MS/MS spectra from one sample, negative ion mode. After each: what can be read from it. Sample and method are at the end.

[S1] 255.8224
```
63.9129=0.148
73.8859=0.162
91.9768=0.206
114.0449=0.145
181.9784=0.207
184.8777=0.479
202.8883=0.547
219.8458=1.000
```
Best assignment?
Reads as inorganic or metal-containing ion. Retention 28.9 min. Collision energy 53.

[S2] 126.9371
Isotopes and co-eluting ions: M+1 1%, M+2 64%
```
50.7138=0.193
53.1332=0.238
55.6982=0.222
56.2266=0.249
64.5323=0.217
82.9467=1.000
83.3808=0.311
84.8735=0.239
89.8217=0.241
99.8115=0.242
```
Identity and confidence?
Reads as inorganic or metal-containing ion. This scan alone may not settle the call. Retention 28.6 min. Collision energy 53.

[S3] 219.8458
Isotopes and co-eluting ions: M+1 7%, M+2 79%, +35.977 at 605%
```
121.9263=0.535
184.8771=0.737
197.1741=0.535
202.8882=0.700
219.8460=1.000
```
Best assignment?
Reads as inorganic or metal-containing ion. Retention 28.2 min. Collision energy 53.

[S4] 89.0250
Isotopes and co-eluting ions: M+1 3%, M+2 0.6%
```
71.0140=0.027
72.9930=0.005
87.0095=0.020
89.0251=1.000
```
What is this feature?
Likely formula C3H6O3 ([M-H]-, ion C3H5O3-). Retention 28.4 min. Collision energy 53.
Annotated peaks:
- 89.0251 = C3H5O3- (precursor)
- 72.9930 = C2HO3- (CH4 lost)
- 71.0140 = C3H3O2- (H2O lost)
Chance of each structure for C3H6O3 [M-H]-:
- Lactic acid, CC(O)C(=O)O: 17%
- 1,1-dihydroxypropan-2-one, CC(=O)C(O)O: 8%
- Dihydroxyacetone, O=C(CO)CO: 6%
- prop-2-ene-1,1,2-triol, C=C(O)C(O)O: 5%
- 3,3-dihydroxypropanal, O=CCC(O)O: 4%
- not listed: 60%

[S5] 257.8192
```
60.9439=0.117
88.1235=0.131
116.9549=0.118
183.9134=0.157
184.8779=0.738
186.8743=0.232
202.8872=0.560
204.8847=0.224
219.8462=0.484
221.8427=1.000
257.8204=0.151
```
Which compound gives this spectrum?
Reads as inorganic or metal-containing ion. Retention 28.5 min. Collision energy 53.

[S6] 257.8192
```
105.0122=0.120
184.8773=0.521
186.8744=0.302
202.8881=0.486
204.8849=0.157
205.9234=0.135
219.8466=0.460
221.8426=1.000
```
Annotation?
Reads as inorganic or metal-containing ion. Retention 28.1 min. Collision energy 53.

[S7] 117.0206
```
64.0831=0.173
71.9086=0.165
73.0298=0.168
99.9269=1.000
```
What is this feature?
Reads as inorganic or metal-containing ion. The spectrum may be mixed. Retention 28.4 min. Collision energy 53.

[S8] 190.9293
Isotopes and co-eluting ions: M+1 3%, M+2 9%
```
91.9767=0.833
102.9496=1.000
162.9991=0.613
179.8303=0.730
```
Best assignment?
Reads as inorganic or metal-containing ion. Retention 27.8 min. Collision energy 53.

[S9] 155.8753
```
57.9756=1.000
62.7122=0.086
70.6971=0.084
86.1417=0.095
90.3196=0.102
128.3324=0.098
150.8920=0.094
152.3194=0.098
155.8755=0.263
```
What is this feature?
Reads as inorganic or metal-containing ion. This scan alone may not settle the call. Retention 27.8 min. Collision energy 53.

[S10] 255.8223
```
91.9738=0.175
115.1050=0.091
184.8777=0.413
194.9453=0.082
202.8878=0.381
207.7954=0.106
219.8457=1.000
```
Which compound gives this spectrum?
Reads as inorganic or metal-containing ion. Retention 28.1 min. Collision energy 53.

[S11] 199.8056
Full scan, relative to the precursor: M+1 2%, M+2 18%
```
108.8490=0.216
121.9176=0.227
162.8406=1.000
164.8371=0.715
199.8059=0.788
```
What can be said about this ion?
Reads as inorganic or metal-containing ion. Retention 28.8 min. Collision energy 53.

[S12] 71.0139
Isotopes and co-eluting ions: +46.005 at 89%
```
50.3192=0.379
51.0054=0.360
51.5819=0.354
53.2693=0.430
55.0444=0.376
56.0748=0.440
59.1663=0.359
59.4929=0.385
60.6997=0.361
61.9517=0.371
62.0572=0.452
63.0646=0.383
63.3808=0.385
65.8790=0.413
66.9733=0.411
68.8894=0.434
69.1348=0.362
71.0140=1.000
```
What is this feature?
Best ion formula, uncertain: C3H3O2-. Another ion of the same compound would help confirm this. Some main peaks are unassigned, so the spectrum may be mixed. Retention 28.4 min. Collision energy 53.

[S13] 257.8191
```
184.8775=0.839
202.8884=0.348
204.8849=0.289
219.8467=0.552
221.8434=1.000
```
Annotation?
Reads as inorganic or metal-containing ion. Retention 28.9 min. Collision energy 53.

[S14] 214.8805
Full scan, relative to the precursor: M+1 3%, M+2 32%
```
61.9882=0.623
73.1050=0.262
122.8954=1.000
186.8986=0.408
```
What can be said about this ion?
Reads as inorganic or metal-containing ion. Retention 28.1 min. Collision energy 53.

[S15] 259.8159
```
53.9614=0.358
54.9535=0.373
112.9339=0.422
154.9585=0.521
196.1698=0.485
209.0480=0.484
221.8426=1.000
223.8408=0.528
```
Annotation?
Reads as inorganic or metal-containing ion. Retention 28.1 min. Collision energy 53.

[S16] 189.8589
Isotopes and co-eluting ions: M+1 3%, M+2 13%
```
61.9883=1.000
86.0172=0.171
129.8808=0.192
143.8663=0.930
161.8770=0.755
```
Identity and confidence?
Reads as inorganic or metal-containing ion. This scan alone may not settle the call. Retention 28.8 min. Collision energy 53.

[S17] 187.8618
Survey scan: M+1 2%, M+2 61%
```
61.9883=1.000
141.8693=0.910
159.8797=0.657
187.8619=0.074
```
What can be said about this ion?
Reads as inorganic or metal-containing ion. Retention 28.4 min. Collision energy 53.

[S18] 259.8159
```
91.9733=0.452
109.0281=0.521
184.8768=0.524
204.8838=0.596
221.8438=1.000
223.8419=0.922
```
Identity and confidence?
Reads as inorganic or metal-containing ion. Retention 28.5 min. Collision energy 53.

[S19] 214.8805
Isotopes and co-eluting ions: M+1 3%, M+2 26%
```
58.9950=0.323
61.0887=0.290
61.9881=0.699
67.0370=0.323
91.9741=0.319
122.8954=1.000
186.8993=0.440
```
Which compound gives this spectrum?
Reads as inorganic or metal-containing ion. This scan alone may not settle the call. Retention 28.5 min. Collision energy 53.

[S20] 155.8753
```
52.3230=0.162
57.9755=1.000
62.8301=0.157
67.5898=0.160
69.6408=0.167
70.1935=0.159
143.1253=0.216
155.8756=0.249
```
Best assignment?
Reads as inorganic or metal-containing ion. This scan alone may not settle the call. Retention 28.2 min. Collision energy 53.

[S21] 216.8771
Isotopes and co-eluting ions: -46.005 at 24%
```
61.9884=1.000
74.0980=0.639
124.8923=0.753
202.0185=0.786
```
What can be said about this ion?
Reads as inorganic or metal-containing ion. This scan alone may not settle the call. Retention 28.0 min. Collision energy 53.

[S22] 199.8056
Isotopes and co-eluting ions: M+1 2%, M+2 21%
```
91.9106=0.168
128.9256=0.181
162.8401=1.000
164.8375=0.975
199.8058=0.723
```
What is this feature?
Reads as inorganic or metal-containing ion. Retention 28.4 min. Collision energy 53.

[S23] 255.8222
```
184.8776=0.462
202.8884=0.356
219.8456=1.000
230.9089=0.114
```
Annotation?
Reads as inorganic or metal-containing ion. Retention 28.5 min. Collision energy 53.

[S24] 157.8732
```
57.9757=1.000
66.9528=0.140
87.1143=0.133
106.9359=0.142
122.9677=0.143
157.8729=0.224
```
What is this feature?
Reads as inorganic or metal-containing ion. Retention 28.0 min. Collision energy 53.

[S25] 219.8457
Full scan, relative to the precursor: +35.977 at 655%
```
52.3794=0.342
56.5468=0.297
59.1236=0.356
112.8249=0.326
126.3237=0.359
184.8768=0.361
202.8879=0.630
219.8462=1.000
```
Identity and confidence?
Reads as inorganic or metal-containing ion. Retention 28.5 min. Collision energy 53.

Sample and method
Source: Rattus norvegicus
Mass spectrometer: Thermo Q Exactive Orbitrap
Treatment: fluoxetine
Health: control (group housed)
Dose: 15 mg/kg/day
Time: 3 weeks treatment
Material: serum
Sample: group: Control
Dataset: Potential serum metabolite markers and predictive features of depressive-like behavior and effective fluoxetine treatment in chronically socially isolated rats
